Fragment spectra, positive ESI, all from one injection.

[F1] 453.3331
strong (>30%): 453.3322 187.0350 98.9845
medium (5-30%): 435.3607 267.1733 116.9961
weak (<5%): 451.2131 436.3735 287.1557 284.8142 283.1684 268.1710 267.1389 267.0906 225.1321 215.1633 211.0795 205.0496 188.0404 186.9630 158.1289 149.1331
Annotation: Ion formula probably C30H45O3+. This scan alone may not settle the call. Much of the strong signal is not assigned to this ion. Elutes at 9.2 min.

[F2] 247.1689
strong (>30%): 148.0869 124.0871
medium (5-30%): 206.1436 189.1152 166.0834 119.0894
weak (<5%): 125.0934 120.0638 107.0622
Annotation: Ion formula probably C16H23O2+. Estimated probability 0.54. Elutes at 9.9 min.

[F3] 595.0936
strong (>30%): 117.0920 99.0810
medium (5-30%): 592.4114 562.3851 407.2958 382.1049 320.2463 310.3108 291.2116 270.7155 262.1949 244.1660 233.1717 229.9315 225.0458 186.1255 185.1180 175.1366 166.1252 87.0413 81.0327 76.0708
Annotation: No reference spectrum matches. Formula: undetermined. Low-mass fragments fit 99.0810 C6H11O+. Elutes at 9.3 min.

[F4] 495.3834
strong (>30%): 98.9844 [H4O4P+]
medium (5-30%): 457.3466 436.3618 435.3603 [C24H52O4P+ loss of C2H4O2] 267.1710 [C12H28O4P+] 116.9949
weak (<5%): 493.2330 492.5236 458.3565 437.3623 307.1239 271.1696 269.1780 268.1670 203.1249
Annotation: Ion formula probably C26H56O6P+. This scan alone may not settle the call. Estimated probability 0.65. Elutes at 9.0 min.

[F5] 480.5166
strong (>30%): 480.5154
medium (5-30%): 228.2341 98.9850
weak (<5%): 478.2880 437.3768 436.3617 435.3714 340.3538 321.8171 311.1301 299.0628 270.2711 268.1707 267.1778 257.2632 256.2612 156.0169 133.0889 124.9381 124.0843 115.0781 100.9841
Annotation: Ion formula probably C32H66NO+. This scan alone may not settle the call. Elutes at 9.4 min.

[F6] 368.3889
strong (>30%): 368.3901 [C24H50NO+ precursor]
medium (5-30%): 366.3135 355.0865 193.1439 172.1696 [C10H22NO+ loss of C14H28] 97.1014 [C7H13+]
weak (<5%): 212.1991 [C13H26NO+ loss of C11H24]
Annotation: Ion formula probably C24H50NO+. Estimated probability 0.73. Elutes at 8.9 min.
Candidates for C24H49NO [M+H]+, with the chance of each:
N-(3,6-diethyl-3,6-dimethyloctan-4-yl)-N-methylnonanamide, CCCCCCCCC(=O)N(C)C(CC(C)(CC)CC)C(C)(CC)CC: 10%
N-(3,6-diethyl-3,6-dimethyloctan-4-yl)-N-pentylpentanamide, CCCCCN(C(=O)CCCC)C(CC(C)(CC)CC)C(C)(CC)CC: 3%
other: 87%

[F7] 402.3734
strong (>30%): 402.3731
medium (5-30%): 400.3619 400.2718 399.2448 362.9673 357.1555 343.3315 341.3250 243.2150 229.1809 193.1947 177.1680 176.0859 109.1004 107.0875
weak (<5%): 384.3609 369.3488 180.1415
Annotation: Ion formula probably C27H48NO+. Elutes at 9.4 min.

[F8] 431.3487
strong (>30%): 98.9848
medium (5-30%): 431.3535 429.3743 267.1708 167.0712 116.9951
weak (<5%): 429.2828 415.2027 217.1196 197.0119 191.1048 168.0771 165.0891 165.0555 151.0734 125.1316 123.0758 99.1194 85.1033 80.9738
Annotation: Ion formula probably C28H47O3+. This scan alone may not settle the call. Much of the strong signal is not assigned to this ion. Elutes at 9.1 min.

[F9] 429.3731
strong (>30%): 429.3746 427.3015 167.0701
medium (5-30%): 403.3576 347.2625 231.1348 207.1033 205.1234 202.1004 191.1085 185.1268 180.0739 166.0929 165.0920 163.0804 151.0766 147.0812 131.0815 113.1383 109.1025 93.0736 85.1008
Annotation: Composition C29H49O2+; not identified further. This scan alone may not settle the call. Elutes at 9.2 min.

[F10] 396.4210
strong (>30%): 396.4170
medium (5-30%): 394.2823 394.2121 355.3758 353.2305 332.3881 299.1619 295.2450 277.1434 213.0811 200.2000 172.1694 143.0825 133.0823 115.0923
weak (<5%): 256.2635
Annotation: Ion formula probably C26H54NO+. This scan alone may not settle the call. Elutes at 9.4 min.

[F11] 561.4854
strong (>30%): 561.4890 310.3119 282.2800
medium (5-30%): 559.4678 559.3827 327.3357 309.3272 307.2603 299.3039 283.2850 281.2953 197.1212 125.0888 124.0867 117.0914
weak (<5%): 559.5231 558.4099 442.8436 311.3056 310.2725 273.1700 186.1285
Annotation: Ion formula probably C36H65O4+. This scan alone may not settle the call. Much of the strong signal is not assigned to this ion. Elutes at 9.0 min.

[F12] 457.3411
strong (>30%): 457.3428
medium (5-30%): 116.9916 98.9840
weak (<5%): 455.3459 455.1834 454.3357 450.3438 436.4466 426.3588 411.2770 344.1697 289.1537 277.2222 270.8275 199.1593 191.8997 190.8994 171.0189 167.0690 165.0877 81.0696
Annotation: Ion formula probably C28H45N2O3+. This scan alone may not settle the call. Elutes at 9.4 min.

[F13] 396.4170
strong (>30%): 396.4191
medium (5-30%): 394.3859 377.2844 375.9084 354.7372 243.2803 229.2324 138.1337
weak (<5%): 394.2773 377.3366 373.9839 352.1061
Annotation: Ion formula probably C26H54NO+. This scan alone may not settle the call. Elutes at 9.4 min.

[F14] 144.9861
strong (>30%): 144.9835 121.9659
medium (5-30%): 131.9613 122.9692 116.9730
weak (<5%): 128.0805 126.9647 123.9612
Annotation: Reads as inorganic or metal-containing ion. This scan alone may not settle the call. Estimated probability 0.70. Elutes at 9.8 min.

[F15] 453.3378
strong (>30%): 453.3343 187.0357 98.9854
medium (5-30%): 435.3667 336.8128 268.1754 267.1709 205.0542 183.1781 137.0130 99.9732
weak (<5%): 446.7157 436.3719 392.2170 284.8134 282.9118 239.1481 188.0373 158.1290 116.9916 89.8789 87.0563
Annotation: Ion formula probably C30H45O3+. This scan alone may not settle the call. Much of the strong signal is not assigned to this ion. Elutes at 9.2 min.

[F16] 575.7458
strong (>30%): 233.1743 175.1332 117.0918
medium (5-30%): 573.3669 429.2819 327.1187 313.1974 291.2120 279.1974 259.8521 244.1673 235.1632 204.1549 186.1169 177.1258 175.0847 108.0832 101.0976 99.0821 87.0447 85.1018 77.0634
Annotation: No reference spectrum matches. Formula: undetermined. Low-mass fragments fit 117.0918 C6H13O2+, 87.0447 C4H7O2+, 85.1018 C6H13+. Elutes at 9.2 min.

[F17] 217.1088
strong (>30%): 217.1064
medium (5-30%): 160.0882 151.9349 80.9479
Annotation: Reads as inorganic or metal-containing ion. This scan alone may not settle the call. Estimated probability 0.68. Elutes at 9.8 min.

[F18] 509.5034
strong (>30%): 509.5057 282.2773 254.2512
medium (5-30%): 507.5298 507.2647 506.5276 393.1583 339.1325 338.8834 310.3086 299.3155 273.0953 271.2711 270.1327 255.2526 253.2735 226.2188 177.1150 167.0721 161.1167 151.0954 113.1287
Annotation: Ion formula probably C32H65N2O2+. This scan alone may not settle the call. Elutes at 9.7 min.

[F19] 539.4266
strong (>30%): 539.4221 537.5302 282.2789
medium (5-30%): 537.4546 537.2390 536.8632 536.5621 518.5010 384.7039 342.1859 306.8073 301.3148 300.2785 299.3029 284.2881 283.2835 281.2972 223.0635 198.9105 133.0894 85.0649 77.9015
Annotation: Ion formula probably C30H60NaO6+. This ion alone may not settle the call. Much of the strong signal is not assigned to this ion. Elutes at 9.2 min.

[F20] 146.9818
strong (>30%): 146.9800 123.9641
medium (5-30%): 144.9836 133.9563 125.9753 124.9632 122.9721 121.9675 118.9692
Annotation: Reads as inorganic or metal-containing ion. Estimated probability 0.80. Elutes at 9.7 min.

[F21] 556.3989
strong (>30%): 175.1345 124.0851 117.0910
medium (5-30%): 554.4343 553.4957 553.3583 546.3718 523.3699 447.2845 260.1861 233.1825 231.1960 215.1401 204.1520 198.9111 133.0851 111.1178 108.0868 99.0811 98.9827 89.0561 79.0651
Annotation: Ion formula probably C34H54NO5+. This scan alone may not settle the call. Much of the strong signal is not assigned to this ion. Elutes at 8.9 min.

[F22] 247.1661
strong (>30%): 124.0877
medium (5-30%): 247.1678 206.1422 165.1126 [C7H17O4+ loss of C4H6N2] 148.0883 [C10H12O+•] 125.0911 117.0702 [C9H9+ loss of C2H14N2O4] 83.0629
Annotation: Composition C11H23N2O4+; not identified further. This scan alone may not settle the call. Estimated probability 0.92. Elutes at 9.7 min.

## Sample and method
Sample origin: Homo sapiens
MS platform: maXis
Study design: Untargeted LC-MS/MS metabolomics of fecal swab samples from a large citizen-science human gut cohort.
Clinical group: unhealthy (not otherwise specified)
Material: feces
Extract: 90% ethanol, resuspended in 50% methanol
Title: AmericanGut3K dataset
Accession: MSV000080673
